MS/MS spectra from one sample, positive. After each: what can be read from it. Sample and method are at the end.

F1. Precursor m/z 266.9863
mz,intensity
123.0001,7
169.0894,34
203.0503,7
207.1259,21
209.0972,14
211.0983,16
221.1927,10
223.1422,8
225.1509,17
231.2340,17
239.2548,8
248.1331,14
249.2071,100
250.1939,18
Likely inorganic or metal-containing ion. This scan alone may not settle the call. tR 4571 s.

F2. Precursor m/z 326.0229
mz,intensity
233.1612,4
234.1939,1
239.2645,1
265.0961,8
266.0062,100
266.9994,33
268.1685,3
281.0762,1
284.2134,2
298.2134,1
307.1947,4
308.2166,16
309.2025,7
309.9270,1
Likely inorganic or metal-containing ion. This scan alone may not settle the call. tR 4573 s.

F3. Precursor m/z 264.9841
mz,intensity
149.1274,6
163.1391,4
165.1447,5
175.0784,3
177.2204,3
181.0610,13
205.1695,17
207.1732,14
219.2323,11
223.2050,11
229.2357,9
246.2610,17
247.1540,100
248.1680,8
Likely inorganic or metal-containing ion. This scan alone may not settle the call. tR 4579 s.

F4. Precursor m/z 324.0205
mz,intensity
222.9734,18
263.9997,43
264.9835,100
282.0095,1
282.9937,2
Losses from the precursor: C2H4O2 to 263.9997. Tentative formulas, best first: C10H14NO7S2+ (100% of fragment height). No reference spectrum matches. tR 4579 s.

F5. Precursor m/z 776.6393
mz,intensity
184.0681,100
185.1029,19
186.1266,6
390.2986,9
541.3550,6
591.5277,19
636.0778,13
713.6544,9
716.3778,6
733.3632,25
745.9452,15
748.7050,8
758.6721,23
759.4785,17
Best ion formula, uncertain: C47H86NO7+. tR 4613 s.

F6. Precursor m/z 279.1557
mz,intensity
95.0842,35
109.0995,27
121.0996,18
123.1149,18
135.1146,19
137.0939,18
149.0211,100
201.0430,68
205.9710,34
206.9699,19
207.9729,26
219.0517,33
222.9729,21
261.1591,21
Best ion formula, uncertain: C14H24NaO4+. This scan alone may not settle the call. tR 4626 s.

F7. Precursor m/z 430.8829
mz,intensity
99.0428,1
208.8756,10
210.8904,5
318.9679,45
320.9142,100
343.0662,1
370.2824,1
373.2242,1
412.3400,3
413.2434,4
Likely inorganic or metal-containing ion. tR 4629 s.

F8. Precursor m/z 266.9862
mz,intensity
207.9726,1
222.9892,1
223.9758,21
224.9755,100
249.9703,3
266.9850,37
Likely inorganic or metal-containing ion. tR 4631 s.

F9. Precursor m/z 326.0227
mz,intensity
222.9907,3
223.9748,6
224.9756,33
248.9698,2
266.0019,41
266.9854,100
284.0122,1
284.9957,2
Likely inorganic or metal-containing ion. tR 4632 s.

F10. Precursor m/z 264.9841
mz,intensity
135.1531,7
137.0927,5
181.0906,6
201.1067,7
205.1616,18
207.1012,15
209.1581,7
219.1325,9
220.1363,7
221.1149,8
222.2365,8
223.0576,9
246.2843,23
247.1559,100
Likely inorganic or metal-containing ion. This scan alone may not settle the call. tR 4637 s.

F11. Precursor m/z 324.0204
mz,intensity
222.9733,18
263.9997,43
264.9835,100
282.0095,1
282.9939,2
Losses from the precursor: C2H4O2 to 263.9997. Tentative formulas, best first: C9H10NO12+ (100% of fragment height); C10H14NO7S2+ (100% of fragment height). If right, neutral C9H9NO12, [M+H]+. If C9H10NO12+: fragment formulas: 264.9835 C7H5O11+, 263.9997 C7H6NO10+, 222.9733 C5H3O10+. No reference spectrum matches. tR 4637 s.

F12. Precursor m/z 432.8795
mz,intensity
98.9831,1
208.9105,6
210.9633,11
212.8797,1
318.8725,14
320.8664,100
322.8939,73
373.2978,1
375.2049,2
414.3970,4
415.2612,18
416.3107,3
Likely inorganic or metal-containing ion. This scan alone may not settle the call. tR 4640 s.

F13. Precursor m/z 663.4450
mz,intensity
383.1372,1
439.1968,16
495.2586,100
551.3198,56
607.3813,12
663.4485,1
Losses from the precursor: C4H8 to 607.3813. Tentative formulas, best first: C38H63O9+ (96% of fragment height). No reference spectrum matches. tR 4654 s.

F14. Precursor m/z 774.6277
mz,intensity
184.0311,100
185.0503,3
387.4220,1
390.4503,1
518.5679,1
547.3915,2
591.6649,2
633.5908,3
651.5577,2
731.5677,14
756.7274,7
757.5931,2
Best ion formula, uncertain: C44H87NO7P+. What was isolated is the M+2 isotope of that ion. tR 4657 s.

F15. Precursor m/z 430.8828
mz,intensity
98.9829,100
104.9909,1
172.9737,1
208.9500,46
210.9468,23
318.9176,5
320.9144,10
Likely inorganic or metal-containing ion. tR 4687 s.

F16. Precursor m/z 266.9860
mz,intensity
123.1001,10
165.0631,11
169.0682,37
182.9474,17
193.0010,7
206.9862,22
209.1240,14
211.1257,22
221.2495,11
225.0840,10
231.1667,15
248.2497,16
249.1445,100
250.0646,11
Likely inorganic or metal-containing ion. This scan alone may not settle the call. tR 4700 s.

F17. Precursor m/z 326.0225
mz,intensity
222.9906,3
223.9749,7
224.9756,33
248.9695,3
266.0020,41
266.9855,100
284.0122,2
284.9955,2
Likely inorganic or metal-containing ion. tR 4700 s.

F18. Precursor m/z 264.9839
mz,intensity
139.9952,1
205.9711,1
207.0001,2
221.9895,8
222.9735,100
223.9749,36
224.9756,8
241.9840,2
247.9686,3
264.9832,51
Likely inorganic or metal-containing ion. tR 4702 s.

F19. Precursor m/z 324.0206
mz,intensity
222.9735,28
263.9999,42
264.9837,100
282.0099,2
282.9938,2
Likely inorganic or metal-containing ion. This scan alone may not settle the call. tR 4705 s.

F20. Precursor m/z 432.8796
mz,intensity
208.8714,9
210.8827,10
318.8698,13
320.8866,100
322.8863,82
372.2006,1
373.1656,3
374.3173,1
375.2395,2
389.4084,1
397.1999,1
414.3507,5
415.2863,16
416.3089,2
Likely inorganic or metal-containing ion. This scan alone may not settle the call. tR 4715 s.

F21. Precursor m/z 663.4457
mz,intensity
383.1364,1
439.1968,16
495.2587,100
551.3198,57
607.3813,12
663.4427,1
Losses from the precursor: C4H8 to 607.3813. Tentative formulas, best first: C38H63O9+ (95% of fragment height). If right, neutral C38H62O9, [M+H]+. If C38H63O9+: fragment formulas: 607.3813 C34H55O9+, 551.3198 C30H47O9+, 495.2587 C26H39O9+, 439.1968 C22H31O9+. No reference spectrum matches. tR 4722 s.

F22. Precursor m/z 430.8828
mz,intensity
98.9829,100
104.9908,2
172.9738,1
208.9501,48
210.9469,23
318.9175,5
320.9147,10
Likely inorganic or metal-containing ion. tR 4758 s.

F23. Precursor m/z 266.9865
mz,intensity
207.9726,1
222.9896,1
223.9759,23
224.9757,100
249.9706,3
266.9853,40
Likely inorganic or metal-containing ion. tR 4768 s.

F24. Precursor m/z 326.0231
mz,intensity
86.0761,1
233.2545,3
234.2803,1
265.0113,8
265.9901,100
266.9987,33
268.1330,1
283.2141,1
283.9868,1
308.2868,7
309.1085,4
Likely inorganic or metal-containing ion. This scan alone may not settle the call. tR 4769 s.

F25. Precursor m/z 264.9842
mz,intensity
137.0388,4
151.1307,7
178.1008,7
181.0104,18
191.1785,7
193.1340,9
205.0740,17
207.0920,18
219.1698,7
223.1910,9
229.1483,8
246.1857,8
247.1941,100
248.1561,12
Likely inorganic or metal-containing ion. This scan alone may not settle the call. tR 4771 s.

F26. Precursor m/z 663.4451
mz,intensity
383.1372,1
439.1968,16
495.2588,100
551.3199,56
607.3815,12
Losses from the precursor: C4H8 to 607.3815. Tentative formulas, best first: C38H63O9+ (96% of fragment height). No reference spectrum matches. tR 4782 s.

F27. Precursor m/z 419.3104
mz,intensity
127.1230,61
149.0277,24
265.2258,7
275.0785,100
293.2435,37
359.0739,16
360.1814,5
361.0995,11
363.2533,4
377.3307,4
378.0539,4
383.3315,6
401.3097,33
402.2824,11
Losses from the precursor: NH3 to 402.2824. Small ions: 127.1230 C7H15N2+. No confident formula. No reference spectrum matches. tR 4802 s.

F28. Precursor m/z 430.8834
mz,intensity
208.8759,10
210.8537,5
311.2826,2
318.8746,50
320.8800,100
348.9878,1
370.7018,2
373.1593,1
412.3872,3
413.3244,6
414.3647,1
Likely inorganic or metal-containing ion. This scan alone may not settle the call. tR 4823 s.

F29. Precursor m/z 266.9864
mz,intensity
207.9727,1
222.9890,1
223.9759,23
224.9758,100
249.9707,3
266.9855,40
Likely inorganic or metal-containing ion. tR 4829 s.

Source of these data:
Organism: Homo sapiens
Acquired on: LTQ Orbitrap Velos
Strain: Calu-3
Treatment: pandemic H1N1 influenza virus (Cal04)
Material: cultured lung cells, lipid extract
Extract: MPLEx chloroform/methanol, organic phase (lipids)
Time: 24 h
Method: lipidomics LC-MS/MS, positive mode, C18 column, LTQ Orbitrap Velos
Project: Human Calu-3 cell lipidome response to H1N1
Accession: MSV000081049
